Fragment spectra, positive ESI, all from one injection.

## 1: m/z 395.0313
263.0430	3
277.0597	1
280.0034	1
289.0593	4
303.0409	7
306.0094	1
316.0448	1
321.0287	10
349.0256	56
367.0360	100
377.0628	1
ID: Neutral losses: CO to 367.0360, CH2O2 to 349.0256. Candidate ion formulas, none certain: C13H16ClN2O8S+ (score 0.24, explains 94%). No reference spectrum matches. tR 4.2 min.

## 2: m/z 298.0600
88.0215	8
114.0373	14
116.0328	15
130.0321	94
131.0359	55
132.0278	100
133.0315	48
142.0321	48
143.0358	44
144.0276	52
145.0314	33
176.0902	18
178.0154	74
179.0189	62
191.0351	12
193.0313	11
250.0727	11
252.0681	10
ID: No formula scored well. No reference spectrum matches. tR 4.2 min.

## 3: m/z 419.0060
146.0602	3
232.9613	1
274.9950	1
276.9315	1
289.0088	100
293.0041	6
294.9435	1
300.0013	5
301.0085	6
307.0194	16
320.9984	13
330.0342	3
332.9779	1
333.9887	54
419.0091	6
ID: Probably not a sample metabolite as such: iron adduct ion, FeC17H15O9+. tR 4.3 min.

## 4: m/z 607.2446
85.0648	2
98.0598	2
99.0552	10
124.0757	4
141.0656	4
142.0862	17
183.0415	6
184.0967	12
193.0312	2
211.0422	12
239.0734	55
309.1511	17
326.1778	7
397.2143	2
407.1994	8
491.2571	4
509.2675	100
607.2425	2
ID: Neutral losses: H3PO4 to 509.2675. Small ions: 142.0862 C7H12NO2+, 99.0552 C4H7N2O+. No formula scored well. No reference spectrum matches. tR 4.3 min.

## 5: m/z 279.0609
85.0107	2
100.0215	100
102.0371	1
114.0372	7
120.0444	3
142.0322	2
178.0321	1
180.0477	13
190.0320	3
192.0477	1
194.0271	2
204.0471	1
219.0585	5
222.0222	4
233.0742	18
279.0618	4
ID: Tentative composition C13H15N2OS2+. tR 4.3 min.
Annotated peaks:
  m/z 279.0618 C13H15N2OS2+ precursor
  m/z 233.0742 C12H13N2OS+ loss of CH2S
  m/z 219.0585 C11H11N2OS+ loss of C2H4S
  m/z 180.0477 C9H10NOS+ loss of C4H5NS
  m/z 114.0372 C5H8NS+
  m/z 100.0215 C4H6NS+

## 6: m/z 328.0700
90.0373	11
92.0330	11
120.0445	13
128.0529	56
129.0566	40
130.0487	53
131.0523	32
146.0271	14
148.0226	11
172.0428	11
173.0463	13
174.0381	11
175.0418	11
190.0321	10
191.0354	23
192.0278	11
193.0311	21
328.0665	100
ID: No formula scored well. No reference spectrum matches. tR 4.3 min.

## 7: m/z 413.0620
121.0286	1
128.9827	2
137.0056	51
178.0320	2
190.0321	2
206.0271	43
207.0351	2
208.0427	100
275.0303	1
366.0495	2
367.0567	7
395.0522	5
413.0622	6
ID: Probably not a sample metabolite as such: iron adduct ion, FeC12H23NO11+. tR 4.3 min.

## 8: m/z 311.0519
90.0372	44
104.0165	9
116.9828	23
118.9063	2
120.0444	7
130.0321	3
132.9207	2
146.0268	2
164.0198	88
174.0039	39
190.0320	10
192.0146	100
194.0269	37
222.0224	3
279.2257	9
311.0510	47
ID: Likely formula C13H14N2O3S2 ([M+H]+, ion C13H15N2O3S2+). tR 4.4 min.
Annotated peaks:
  m/z 311.0510 C13H15N2O3S2+ precursor
  m/z 194.0269 C9H8NO2S+
  m/z 192.0146 C6H10NO2S2+
  m/z 190.0320 C10H8NOS+
  m/z 174.0039 C6H8NOS2+
  m/z 164.0198 C5H10NOS2+
  m/z 120.0444 C7H6NO+
  m/z 116.9828 C4H5S2+
  m/z 104.0165 C3H6NOS+
  m/z 90.0372 C3H8NS+

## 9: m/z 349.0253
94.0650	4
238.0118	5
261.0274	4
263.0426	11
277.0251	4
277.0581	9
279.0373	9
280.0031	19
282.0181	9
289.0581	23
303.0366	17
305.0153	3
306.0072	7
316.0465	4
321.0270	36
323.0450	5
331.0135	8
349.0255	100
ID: Neutral losses: H2O to 331.0135. Small ions: 94.0650 C6H8N+. No formula scored well. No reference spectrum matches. tR 4.4 min.

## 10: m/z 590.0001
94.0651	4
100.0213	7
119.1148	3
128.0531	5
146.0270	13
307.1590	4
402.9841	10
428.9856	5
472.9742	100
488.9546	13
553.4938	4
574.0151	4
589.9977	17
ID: Reads as inorganic or metal-containing ion. tR 4.4 min.

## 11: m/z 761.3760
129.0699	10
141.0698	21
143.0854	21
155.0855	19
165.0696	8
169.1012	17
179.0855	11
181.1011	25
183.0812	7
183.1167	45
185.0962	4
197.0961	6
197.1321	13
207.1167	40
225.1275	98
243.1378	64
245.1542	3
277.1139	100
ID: Small ions: 169.1012 C13H13+, 155.0855 C12H11+, 143.0854 C11H11+, 141.0698 C11H9+, 129.0699 C10H9+. No formula scored well. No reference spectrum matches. tR 4.5 min.

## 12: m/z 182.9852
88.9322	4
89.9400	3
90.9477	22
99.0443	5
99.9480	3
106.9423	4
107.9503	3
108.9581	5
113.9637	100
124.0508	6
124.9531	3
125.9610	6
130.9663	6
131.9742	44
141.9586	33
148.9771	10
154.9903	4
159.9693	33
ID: Reads as inorganic or metal-containing ion. tR 4.5 min.

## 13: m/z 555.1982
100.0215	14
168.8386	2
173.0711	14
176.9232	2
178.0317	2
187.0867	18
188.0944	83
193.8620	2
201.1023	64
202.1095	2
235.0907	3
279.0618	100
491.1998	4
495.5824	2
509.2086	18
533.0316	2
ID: Tentative composition C29H27N6O6+. tR 4.5 min.
Chance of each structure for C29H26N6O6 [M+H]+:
  Cc1c(C(c2ccc([N+](=O)[O-])cc2[N+](=O)[O-])c2c(C)n(C)n(-c3ccccc3)c2=O)c(=O)n(-c2ccccc2)n1C: 0.35
  not listed: 0.65
Annotated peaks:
  m/z 201.1023 C12H13N2O+
  m/z 188.0944 C11H12N2O+•
  m/z 187.0867 C11H11N2O+
  m/z 173.0711 C10H9N2O+

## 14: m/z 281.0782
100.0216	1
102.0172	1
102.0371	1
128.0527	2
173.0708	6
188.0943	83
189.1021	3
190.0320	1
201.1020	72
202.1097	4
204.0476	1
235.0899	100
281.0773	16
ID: Candidate ion formulas, none certain: C13H17N2OS2+ (score 0.39, explains 97%). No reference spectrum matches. tR 4.5 min.

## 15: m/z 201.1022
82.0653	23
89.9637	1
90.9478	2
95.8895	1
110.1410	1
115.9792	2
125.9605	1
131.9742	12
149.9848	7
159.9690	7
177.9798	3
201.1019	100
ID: Tentative composition C12H13N2O+. May be an in-source fragment. tR 4.5 min.

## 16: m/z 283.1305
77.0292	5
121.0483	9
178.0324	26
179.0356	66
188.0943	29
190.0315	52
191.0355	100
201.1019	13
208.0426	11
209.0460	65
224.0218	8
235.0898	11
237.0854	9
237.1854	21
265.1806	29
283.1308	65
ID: The ion is C16H20NaO3+. Another ion of the same compound would help confirm this. Much of the strong signal is not assigned to this ion. tR 4.7 min.

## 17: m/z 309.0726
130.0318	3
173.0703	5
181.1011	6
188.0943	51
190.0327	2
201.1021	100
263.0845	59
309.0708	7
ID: Candidate ion formulas, none certain: C14H17N2O2S2+ (score 0.79, explains 92%). If right, neutral C14H16N2O2S2, [M+H]+. If C14H17N2O2S2+: peaks explained: 263.0845 C13H15N2O2S+, 201.1021 C12H13N2O+, 173.0703 C10H9N2O+. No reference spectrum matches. tR 4.7 min.

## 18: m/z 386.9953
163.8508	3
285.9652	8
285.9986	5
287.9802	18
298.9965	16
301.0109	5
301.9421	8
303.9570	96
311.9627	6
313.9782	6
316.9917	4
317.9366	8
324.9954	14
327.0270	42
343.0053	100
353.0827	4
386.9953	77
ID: Neutral losses: CO2 to 343.0053. Candidate ion formulas, none certain: C13H11N2O8S2+ (score 0.84, explains 91%). If right, neutral C13H10N2O8S2, [M+H]+. If C13H11N2O8S2+: main product ions: 343.0053 C12H11N2O6S2+, 327.0270 C12H11N2O7S+, 324.9954 C12H9N2O5S2+, 313.9782 C11H8NO6S2+, 311.9627 C11H6NO6S2+, 303.9570 C9H6NO7S2+, 301.0109 C10H9N2O7S+, 298.9965 C10H7N2O7S+, 287.9802 C9H6NO8S+. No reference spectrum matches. tR 4.7 min.

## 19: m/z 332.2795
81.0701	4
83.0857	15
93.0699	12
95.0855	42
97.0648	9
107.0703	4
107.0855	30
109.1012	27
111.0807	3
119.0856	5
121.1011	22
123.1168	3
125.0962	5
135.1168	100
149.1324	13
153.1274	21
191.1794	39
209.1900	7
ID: Likely formula C18H34O4 ([M+NH4]+, ion C18H38NO4+). tR 4.8 min.
Chance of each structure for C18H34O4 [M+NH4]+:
  CC(C)CC(C)(C#CC(C)(CC(C)C)OCCO)OCCO: 0.29
  not listed: 0.71
Annotated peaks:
  m/z 153.1274 C10H17O+
  m/z 149.1324 C11H17+
  m/z 135.1168 C10H15+
  m/z 125.0962 C8H13O+
  m/z 121.1011 C9H13+
  m/z 119.0856 C9H11+
  m/z 109.1012 C8H13+
  m/z 107.0855 C8H11+
  m/z 97.0648 C6H9O+
  m/z 95.0855 C7H11+
  m/z 93.0699 C7H9+
  m/z 83.0857 C6H11+
  m/z 81.0701 C6H9+

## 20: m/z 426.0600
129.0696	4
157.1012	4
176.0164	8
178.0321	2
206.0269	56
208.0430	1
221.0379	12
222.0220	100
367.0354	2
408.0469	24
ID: Tentative composition C20H16N3O4S2+. tR 4.8 min.
Annotated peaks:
  m/z 408.0469 C20H14N3O3S2+ loss of H2O
  m/z 222.0220 C10H8NO3S+
  m/z 206.0269 C10H8NO2S+
  m/z 176.0164 C9H6NOS+

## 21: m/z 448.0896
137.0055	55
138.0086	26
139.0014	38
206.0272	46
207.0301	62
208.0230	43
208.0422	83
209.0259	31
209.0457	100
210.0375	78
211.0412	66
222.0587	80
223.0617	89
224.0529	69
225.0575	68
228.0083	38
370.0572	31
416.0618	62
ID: Likely formula C21H21NO6S2 ([M+H]+, ion C21H22NO6S2+). A better scan would help confirm this. tR 4.8 min.
Annotated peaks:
  m/z 416.0618 C20H18NO5S2+ loss of CH4O
  m/z 370.0572 C19H16NO3S2+ loss of C2H6O3
  m/z 228.0083 C9H8O5S+•
  m/z 225.0575 C11H13O3S+
  m/z 224.0529 C14H10NS+
  m/z 223.0617 C12H15S2+
  m/z 222.0587 C11H12NO2S+
  m/z 210.0375 C13H8NS+
  m/z 209.0457 C11H13S2+
  m/z 208.0422 C10H10NO2S+
  m/z 208.0230 C9H6NO5+
  m/z 207.0301 C11H11S2+
  m/z 206.0272 C10H8NO2S+
  m/z 137.0055 C7H5OS+

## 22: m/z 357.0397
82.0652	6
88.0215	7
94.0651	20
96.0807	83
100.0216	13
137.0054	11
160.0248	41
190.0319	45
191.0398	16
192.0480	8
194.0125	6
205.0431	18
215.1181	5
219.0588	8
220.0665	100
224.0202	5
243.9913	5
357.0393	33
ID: Small ions: 96.0807 C6H10N+, 94.0651 C6H8N+, 82.0652 C5H8N+. No formula scored well. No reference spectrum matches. tR 4.8 min.

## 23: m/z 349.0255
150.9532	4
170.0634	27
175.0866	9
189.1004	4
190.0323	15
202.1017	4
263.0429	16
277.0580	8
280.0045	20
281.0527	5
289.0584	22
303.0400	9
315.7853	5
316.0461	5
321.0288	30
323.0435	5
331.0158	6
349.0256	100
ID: Neutral losses: H2O to 331.0158. Candidate ion formulas, none certain: C12H14ClN2O6S+ (score 0.21, explains 74%). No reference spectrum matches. tR 4.9 min.

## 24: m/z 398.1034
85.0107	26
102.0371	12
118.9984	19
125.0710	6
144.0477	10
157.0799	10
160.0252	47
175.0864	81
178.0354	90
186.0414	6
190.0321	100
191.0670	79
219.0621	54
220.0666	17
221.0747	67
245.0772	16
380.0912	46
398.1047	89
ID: Neutral losses: H2O to 380.0912. Small ions: 125.0710 C6H9N2O+. No formula scored well. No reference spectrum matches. tR 4.9 min.

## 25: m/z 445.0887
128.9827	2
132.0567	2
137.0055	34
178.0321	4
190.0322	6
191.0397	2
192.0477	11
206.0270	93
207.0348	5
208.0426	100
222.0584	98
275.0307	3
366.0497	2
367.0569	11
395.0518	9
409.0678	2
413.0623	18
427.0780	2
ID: Tentative composition C21H21N2O5S2+. tR 4.9 min.
Annotated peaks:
  m/z 413.0623 C20H17N2O4S2+ loss of CH4O
  m/z 395.0518 C20H15N2O3S2+ loss of CH6O2
  m/z 367.0569 C19H15N2O2S2+ loss of C2H6O3
  m/z 222.0584 C11H12NO2S+
  m/z 208.0426 C10H10NO2S+
  m/z 206.0270 C10H8NO2S+
  m/z 192.0477 C10H10NOS+
  m/z 190.0322 C10H8NOS+
  m/z 137.0055 C7H5OS+

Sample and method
Organism: Pseudomonas
Instrument: Q Exactive
Run details: fraction: 4
Study: Fractions Pseudomonas
Repository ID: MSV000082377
